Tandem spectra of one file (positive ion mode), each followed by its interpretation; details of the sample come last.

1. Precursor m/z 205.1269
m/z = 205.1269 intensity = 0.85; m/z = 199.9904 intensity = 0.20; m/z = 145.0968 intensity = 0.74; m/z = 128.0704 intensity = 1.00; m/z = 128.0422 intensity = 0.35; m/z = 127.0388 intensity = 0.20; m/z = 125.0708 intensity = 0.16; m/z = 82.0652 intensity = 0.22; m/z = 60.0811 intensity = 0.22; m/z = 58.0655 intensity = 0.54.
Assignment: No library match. No formula scored well. RT = 0.3 min

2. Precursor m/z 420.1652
m/z = 402.1544 intensity = 0.17 annotation = C17H21ClN9O+ (loss of H2O); m/z = 337.1515 intensity = 0.47 annotation = C16H17N8O+ (loss of CH6ClNO); m/z = 320.1254 intensity = 0.08; m/z = 278.1032 intensity = 1.00 annotation = C15H12N5O+; m/z = 242.1025 intensity = 0.09 annotation = C12H12N5O+; m/z = 204.0877 intensity = 0.06 annotation = C9H10N5O+; m/z = 185.0818 intensity = 0.10 annotation = C10H9N4+; m/z = 146.0706 intensity = 0.08 annotation = C8H8N3+; m/z = 111.0664 intensity = 0.06 annotation = C4H7N4+; m/z = 60.0560 intensity = 0.14.
Assignment: Tentative composition C17H23ClN9O2+. Estimated probability 0.63. RT = 0.4 min.
Candidates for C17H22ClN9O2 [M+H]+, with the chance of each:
- Palau'amine, NCC1C2CN3C(=O)c4cccn4C4N=C(N)NC43C2C2(N=C(N)NC2O)C1Cl: 0.15
- styloguanidine, N=C1NC(O)C2(N1)C(Cl)C(CN)C1CN3C(=O)c4[nH]ccc4C4NC(=N)NC43C12: 0.03
- none of these: 0.82

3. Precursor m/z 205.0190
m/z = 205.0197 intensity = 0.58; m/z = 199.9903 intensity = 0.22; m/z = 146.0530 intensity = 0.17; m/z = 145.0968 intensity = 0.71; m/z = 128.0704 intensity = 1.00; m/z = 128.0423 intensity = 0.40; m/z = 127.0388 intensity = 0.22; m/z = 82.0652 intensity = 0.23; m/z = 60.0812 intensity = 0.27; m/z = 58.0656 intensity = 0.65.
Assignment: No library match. No formula scored well. RT = 0.3 min

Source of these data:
Source given for the study: environmental samples
Mass spectrometer: Q Exactive
Preparation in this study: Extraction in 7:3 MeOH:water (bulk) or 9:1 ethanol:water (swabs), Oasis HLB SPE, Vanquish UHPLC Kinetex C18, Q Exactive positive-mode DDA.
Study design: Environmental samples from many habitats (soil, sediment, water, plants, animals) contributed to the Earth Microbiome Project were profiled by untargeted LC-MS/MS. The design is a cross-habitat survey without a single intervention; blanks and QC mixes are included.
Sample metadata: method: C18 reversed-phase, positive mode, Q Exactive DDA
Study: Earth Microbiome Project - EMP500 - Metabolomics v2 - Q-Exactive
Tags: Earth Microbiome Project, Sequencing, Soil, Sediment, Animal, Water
